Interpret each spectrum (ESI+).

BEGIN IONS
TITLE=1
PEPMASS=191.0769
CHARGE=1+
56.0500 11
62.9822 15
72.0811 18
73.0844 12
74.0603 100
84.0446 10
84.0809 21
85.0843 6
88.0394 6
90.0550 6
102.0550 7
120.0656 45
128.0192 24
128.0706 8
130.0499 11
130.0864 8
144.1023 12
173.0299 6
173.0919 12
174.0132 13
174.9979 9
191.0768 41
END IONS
Small ions: 130.0499 C5H8NO3+, 90.0550 C3H8NO2+, 88.0394 C3H6NO2+. Formula candidates: C5H11N4O4+ (56% of fragment height). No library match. Elutes at 0.3 min.

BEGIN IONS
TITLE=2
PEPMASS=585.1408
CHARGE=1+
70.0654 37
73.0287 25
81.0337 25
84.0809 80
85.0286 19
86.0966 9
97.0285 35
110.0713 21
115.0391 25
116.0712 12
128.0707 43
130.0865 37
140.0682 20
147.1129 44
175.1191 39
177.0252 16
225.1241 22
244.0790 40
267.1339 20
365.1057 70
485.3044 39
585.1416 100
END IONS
Small ions: 147.1129 C6H15N2O2+, 116.0712 C5H10NO2+, 115.0391 C5H7O3+, 86.0966 C5H12N+, 85.0286 C4H5O2+, 84.0809 C5H10N+, 73.0287 C3H5O2+, 70.0654 C4H8N+. Commonly read as 84.0809 (lysine or pipecolate immonium), 70.0654 (proline immonium), though other structures fit. No formula scored well. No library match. Elutes at 0.3 min.

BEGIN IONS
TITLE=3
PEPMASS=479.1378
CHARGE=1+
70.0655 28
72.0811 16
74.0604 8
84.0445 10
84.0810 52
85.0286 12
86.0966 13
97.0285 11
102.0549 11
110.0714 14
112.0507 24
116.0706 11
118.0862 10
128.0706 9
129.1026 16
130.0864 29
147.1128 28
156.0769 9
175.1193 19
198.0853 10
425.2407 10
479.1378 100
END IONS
Small ions: 147.1128 C6H15N2O2+, 118.0862 C5H12NO2+, 116.0706 C5H10NO2+, 102.0549 C4H8NO2+, 86.0966 C5H12N+, 85.0286 C4H5O2+, 84.0810 C5H10N+, 84.0445 C4H6NO+, 74.0604 C3H8NO+, 72.0811 C4H10N+, 70.0655 C4H8N+. Commonly read as 86.0966 (leucine or isoleucine immonium), 84.0810 (lysine or pipecolate immonium), 84.0445 (glutamate or glutamine fragment), though other structures fit. No formula scored well. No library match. Elutes at 0.3 min.

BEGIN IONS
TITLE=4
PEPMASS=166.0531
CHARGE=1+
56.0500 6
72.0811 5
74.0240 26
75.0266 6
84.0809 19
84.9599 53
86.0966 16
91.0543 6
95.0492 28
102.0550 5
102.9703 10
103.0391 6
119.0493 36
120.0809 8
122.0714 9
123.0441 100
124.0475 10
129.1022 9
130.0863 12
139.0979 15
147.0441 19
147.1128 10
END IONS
Ion formula probably C5H12NO3S+. Much of the strong signal is not assigned to this ion. Elutes at 0.3 min.

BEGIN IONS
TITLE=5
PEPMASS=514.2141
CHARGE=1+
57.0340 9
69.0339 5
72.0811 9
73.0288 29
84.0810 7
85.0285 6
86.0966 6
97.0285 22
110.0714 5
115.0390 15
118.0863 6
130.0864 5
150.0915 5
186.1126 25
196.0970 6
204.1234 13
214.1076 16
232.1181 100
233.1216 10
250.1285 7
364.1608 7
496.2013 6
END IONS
Formula candidates: C20H36NO14+ (100% of fragment height). If right, neutral C20H35NO14, [M+H]+. Under C20H36NO14+: peaks explained: 496.2013 C20H34NO13+, 364.1608 C15H26NO9+, 250.1285 C10H20NO6+, 232.1181 C10H18NO5+, 214.1076 C10H16NO4+, 204.1234 C9H18NO4+, 196.0970 C10H14NO3+, 186.1126 C9H16NO3+, 150.0915 C9H12NO+, 130.0864 C6H12NO2+, 118.0863 C5H12NO2+, 115.0390 C5H7O3+, 97.0285 C5H5O2+, 86.0966 C5H12N+, 85.0285 C4H5O2+, 84.0810 C5H10N+, 73.0288 C3H5O2+, 72.0811 C4H10N+, 69.0339 C4H5O+, 57.0340 C3H5O+. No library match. Elutes at 0.4 min.

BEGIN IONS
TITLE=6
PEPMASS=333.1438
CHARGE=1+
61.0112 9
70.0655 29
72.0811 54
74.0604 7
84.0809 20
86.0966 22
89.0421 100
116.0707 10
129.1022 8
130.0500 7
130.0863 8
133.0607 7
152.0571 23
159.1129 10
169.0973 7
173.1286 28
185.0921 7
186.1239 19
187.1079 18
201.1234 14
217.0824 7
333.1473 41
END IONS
Small ions: 130.0500 C5H8NO3+, 116.0707 C5H10NO2+, 86.0966 C5H12N+, 84.0809 C5H10N+, 74.0604 C3H8NO+, 72.0811 C4H10N+, 70.0655 C4H8N+. Commonly read as 86.0966 (leucine or isoleucine immonium), 84.0809 (lysine or pipecolate immonium), 70.0655 (proline immonium), though other structures fit. No formula scored well. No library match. Elutes at 0.4 min.

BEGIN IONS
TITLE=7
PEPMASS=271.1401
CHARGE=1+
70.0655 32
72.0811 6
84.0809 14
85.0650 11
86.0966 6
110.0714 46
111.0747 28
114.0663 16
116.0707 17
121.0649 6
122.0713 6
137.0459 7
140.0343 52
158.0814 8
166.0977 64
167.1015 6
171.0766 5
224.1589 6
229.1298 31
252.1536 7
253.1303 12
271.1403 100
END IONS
Tentatively CC(=O)NC(CCCNc1nc(O)c(C)[nH]1)C(=O)O (C11H18N4O4, [M+H]+). Likely class: Carboxylic acids and derivatives. Elutes at 0.4 min.
Possible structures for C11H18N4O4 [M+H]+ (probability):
CC(=O)NC(CCCNc1nc(O)c(C)[nH]1)C(=O)O: 0.65
something else: 0.35
Peaks:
70.0655 = C4H8N+
72.0811 = C4H10N+
84.0809 = C5H10N+
85.0650 = C5H9O+
86.0966 = C5H12N+
110.0714 = C5H8N3+
114.0663 = C4H8N3O+
116.0707 = C5H10NO2+
121.0649 = C8H9O+
122.0713 = C6H8N3+
137.0459 = C5H5N4O+
140.0343 = C6H6NO3+
158.0814 = C7H12NO3+
166.0977 = C8H12N3O+
171.0766 = C7H11N2O3+
229.1298 = C9H17N4O3+ loss of C2H2O
253.1303 = C11H17N4O3+ loss of H2O
271.1403 = C11H19N4O4+ (precursor)

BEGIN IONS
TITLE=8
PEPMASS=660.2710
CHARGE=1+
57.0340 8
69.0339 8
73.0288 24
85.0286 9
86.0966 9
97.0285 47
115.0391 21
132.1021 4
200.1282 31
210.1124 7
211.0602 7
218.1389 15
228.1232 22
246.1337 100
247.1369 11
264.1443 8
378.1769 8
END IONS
Formula candidates: C26H46NO18+ (100% of fragment height). Under C26H46NO18+: assigned ions: 378.1769 C16H28NO9+, 264.1443 C11H22NO6+, 246.1337 C11H20NO5+, 228.1232 C11H18NO4+, 218.1389 C10H20NO4+, 211.0602 C10H11O5+, 210.1124 C11H16NO3+, 200.1282 C10H18NO3+, 115.0391 C5H7O3+, 97.0285 C5H5O2+, 85.0286 C4H5O2+, 73.0288 C3H5O2+, 69.0339 C4H5O+, 57.0340 C3H5O+. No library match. Elutes at 0.4 min.

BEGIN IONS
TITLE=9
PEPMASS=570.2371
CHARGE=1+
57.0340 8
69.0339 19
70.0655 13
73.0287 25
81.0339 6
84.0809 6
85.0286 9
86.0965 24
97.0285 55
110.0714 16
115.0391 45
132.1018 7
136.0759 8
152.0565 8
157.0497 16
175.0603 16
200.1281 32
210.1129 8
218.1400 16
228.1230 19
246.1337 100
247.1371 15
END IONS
Likely formula C23H39NO15 ([M+H]+, ion C23H40NO15+). Elutes at 0.7 min.
Peaks:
57.0340 = C3H5O+
69.0339 = C4H5O+
70.0655 = C4H8N+
73.0287 = C3H5O2+
81.0339 = C5H5O+
84.0809 = C5H10N+
85.0286 = C4H5O2+
86.0965 = C5H12N+
97.0285 = C5H5O2+
115.0391 = C5H7O3+
132.1018 = C6H14NO2+
136.0759 = C8H10NO+
152.0565 = C4H10NO5+
157.0497 = C7H9O4+
175.0603 = C7H11O5+
200.1281 = C10H18NO3+
210.1129 = C11H16NO3+
218.1400 = C10H20NO4+
228.1230 = C11H18NO4+
246.1337 = C11H20NO5+

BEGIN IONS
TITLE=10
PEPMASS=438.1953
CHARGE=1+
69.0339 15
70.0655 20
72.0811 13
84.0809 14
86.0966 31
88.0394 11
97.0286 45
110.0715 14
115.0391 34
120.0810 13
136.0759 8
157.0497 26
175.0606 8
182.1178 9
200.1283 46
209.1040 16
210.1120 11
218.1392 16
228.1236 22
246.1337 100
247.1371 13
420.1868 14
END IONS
Precursor loses H2O to 420.1868. Formula candidates: C18H32NO11+ (92% of fragment height); C22H32NO6S+ (96% of fragment height). Under C18H32NO11+: main product ions: 420.1868 C18H30NO10+, 246.1337 C11H20NO5+, 228.1236 C11H18NO4+, 218.1392 C10H20NO4+, 210.1120 C11H16NO3+, 200.1283 C10H18NO3+, 182.1178 C10H16NO2+, 175.0606 C7H11O5+, 157.0497 C7H9O4+, 136.0759 C8H10NO+, 115.0391 C5H7O3+, 97.0286 C5H5O2+, 88.0394 C3H6NO2+, 86.0966 C5H12N+, 84.0809 C5H10N+, 72.0811 C4H10N+, 70.0655 C4H8N+, 69.0339 C4H5O+. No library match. Elutes at 0.7 min.

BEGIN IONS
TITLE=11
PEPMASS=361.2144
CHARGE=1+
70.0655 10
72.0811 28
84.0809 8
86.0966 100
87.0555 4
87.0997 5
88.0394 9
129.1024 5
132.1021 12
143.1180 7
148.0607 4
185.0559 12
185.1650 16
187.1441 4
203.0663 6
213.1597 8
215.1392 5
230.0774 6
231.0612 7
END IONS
Small ions: 88.0394 C3H6NO2+, 86.0966 C5H12N+, 84.0809 C5H10N+, 72.0811 C4H10N+, 70.0655 C4H8N+. No formula scored well. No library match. Elutes at 0.8 min.

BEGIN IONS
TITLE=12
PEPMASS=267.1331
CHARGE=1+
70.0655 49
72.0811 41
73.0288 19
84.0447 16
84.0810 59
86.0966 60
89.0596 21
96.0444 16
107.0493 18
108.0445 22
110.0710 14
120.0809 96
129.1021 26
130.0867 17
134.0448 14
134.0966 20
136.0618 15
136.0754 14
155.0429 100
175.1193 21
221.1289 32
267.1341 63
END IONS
Ion formula probably C13H19N2O4+. Elutes at 0.8 min.
Peaks:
70.0655 = C4H8N+
72.0811 = C4H10N+
73.0288 = C3H5O2+
84.0447 = C4H6NO+
84.0810 = C5H10N+
86.0966 = C5H12N+
89.0596 = C4H9O2+
96.0444 = C5H6NO+
107.0493 = C7H7O+
108.0445 = C6H6NO+
129.1021 = C6H13N2O+
130.0867 = C6H12NO2+
134.0448 = C4H8NO4+
134.0966 = C9H12N+
136.0754 = C8H10NO+
221.1289 = C12H17N2O2+ loss of CH2O2
267.1341 = C13H19N2O4+ (precursor)

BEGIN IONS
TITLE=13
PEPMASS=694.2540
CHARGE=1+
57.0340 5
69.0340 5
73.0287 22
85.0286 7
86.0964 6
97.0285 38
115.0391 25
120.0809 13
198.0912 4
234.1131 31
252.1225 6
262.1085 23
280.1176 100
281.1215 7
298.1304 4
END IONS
Small ions: 115.0391 C5H7O3+, 86.0964 C5H12N+, 85.0286 C4H5O2+, 73.0287 C3H5O2+, 69.0340 C4H5O+, 57.0340 C3H5O+. Formula candidates: C29H44NO18+ (97% of fragment height). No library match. Elutes at 0.8 min.

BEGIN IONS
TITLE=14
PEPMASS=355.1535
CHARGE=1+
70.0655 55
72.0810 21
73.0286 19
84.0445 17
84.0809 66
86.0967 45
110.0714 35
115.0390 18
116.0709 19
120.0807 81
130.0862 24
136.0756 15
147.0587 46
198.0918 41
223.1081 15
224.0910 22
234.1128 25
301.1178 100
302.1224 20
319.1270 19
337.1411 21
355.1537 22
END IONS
Small ions: 116.0709 C5H10NO2+, 115.0390 C5H7O3+, 86.0967 C5H12N+, 84.0809 C5H10N+, 84.0445 C4H6NO+, 73.0286 C3H5O2+, 72.0810 C4H10N+, 70.0655 C4H8N+. Commonly read as 86.0967 (leucine or isoleucine immonium), 84.0809 (lysine or pipecolate immonium), 84.0445 (glutamate or glutamine fragment), though other structures fit. Formula candidates: C15H24N4O4P+ (86% of fragment height). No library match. Elutes at 0.8 min.

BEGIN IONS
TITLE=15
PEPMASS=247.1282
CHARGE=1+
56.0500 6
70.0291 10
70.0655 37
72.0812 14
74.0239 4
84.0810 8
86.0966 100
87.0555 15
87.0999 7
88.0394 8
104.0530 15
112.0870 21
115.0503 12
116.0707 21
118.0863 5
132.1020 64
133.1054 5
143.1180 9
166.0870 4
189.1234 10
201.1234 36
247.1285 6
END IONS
Likely formula C10H18N2O5 ([M+H]+, ion C10H19N2O5+). Likely class: Carboxylic acids and derivatives. Elutes at 0.8 min.
Possible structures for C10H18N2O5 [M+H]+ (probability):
Asp-Ile, CCC(C)C(NC(=O)C(N)CC(=O)O)C(=O)O: 0.30
aspartylleucine, CC(C)CC(NC(=O)C(N)CC(=O)O)C(=O)O: 0.18
something else: 0.52
Peaks:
56.0500 = C3H6N+
70.0291 = C3H4NO+
70.0655 = C4H8N+
72.0812 = C4H10N+
74.0239 = C2H4NO2+
84.0810 = C5H10N+
86.0966 = C5H12N+
87.0555 = C3H7N2O+
88.0394 = C3H6NO2+
115.0503 = C4H7N2O2+
116.0707 = C5H10NO2+
118.0863 = C5H12NO2+
132.1020 = C6H14NO2+
143.1180 = C7H15N2O+
166.0870 = C9H12NO2+ loss of CH7NO3
189.1234 = C8H17N2O3+ loss of C2H2O2
201.1234 = C9H17N2O3+ loss of CH2O2
247.1285 = C10H19N2O5+ (precursor)

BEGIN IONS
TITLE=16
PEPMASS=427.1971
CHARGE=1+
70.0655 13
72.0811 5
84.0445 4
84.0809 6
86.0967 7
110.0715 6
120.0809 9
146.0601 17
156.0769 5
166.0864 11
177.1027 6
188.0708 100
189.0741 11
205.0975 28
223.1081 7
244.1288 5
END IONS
Small ions: 86.0967 C5H12N+, 84.0809 C5H10N+, 70.0655 C4H8N+. Formula candidates: C22H27N4O5+ (100% of fragment height). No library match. Elutes at 1.0 min.

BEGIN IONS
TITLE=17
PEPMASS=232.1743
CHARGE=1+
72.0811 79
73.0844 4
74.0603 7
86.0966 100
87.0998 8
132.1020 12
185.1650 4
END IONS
Small ions: 86.0966 C5H12N+, 74.0603 C3H8NO+, 72.0811 C4H10N+. Commonly read as 86.0966 (leucine or isoleucine immonium), though other structures fit. Formula candidates: C12H26NOS+ (64% of fragment height). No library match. Elutes at 1.0 min.

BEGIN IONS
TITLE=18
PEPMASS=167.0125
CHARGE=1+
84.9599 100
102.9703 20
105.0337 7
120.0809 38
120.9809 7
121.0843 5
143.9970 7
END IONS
Probably not a sample metabolite as such: calcium adduct ion, CaC5H7N2O2+. Elutes at 1.1 min.

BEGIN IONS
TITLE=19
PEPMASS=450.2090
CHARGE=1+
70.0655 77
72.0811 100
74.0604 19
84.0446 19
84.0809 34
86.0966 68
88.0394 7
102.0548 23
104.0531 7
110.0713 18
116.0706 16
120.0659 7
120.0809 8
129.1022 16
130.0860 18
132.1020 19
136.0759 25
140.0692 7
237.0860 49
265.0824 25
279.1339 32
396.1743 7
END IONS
Small ions: 116.0706 C5H10NO2+, 102.0548 C4H8NO2+, 88.0394 C3H6NO2+, 86.0966 C5H12N+, 84.0809 C5H10N+, 84.0446 C4H6NO+, 74.0604 C3H8NO+, 72.0811 C4H10N+, 70.0655 C4H8N+. Commonly read as 86.0966 (leucine or isoleucine immonium), 84.0809 (lysine or pipecolate immonium), 84.0446 (glutamate or glutamine fragment), though other structures fit. No formula scored well. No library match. Elutes at 1.1 min.

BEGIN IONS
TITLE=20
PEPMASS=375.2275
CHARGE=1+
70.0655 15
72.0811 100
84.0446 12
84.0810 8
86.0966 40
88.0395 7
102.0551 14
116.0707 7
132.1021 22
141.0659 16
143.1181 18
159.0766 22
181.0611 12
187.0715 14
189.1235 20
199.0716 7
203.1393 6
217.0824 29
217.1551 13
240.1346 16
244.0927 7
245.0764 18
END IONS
Small ions: 141.0659 C6H9N2O2+, 116.0707 C5H10NO2+, 102.0551 C4H8NO2+, 88.0395 C3H6NO2+, 86.0966 C5H12N+, 84.0810 C5H10N+, 84.0446 C4H6NO+, 72.0811 C4H10N+, 70.0655 C4H8N+. Commonly read as 86.0966 (leucine or isoleucine immonium), 70.0655 (proline immonium), though other structures fit. Formula candidates: C21H31N2O4+ (86% of fragment height). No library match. Elutes at 1.1 min.

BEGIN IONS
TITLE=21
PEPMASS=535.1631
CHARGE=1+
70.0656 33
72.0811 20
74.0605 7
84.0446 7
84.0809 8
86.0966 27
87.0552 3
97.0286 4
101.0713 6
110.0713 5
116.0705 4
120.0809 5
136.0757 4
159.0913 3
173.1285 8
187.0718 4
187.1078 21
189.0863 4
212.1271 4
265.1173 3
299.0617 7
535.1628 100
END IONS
Small ions: 159.0913 C10H11N2+, 116.0705 C5H10NO2+, 101.0713 C4H9N2O+, 87.0552 C3H7N2O+, 86.0966 C5H12N+, 84.0809 C5H10N+, 84.0446 C4H6NO+, 74.0605 C3H8NO+, 72.0811 C4H10N+, 70.0656 C4H8N+. Commonly read as 86.0966 (leucine or isoleucine immonium), 84.0809 (lysine or pipecolate immonium), 84.0446 (glutamate or glutamine fragment), though other structures fit. No formula scored well. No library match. Elutes at 1.2 min.

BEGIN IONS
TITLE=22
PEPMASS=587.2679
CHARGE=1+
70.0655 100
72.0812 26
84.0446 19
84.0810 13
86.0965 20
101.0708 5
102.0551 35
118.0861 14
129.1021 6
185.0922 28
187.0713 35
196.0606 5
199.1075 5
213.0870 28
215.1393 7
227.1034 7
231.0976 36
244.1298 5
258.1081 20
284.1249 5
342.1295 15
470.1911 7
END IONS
Small ions: 118.0861 C5H12NO2+, 102.0551 C4H8NO2+, 101.0708 C4H9N2O+, 86.0965 C5H12N+, 84.0810 C5H10N+, 84.0446 C4H6NO+, 72.0812 C4H10N+, 70.0655 C4H8N+. Commonly read as 86.0965 (leucine or isoleucine immonium), 84.0446 (glutamate or glutamine fragment), 70.0655 (proline immonium), though other structures fit. No formula scored well. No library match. Elutes at 1.2 min.

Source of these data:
Species: Mus musculus
Mass spectrometer: QExactive
Study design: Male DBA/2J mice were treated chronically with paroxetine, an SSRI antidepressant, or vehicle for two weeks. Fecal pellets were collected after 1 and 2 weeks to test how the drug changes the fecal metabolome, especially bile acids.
Sample: time: 2 weeks; strain: DBA/2J; material: feces
Data set: Mouse Paroxetine administration
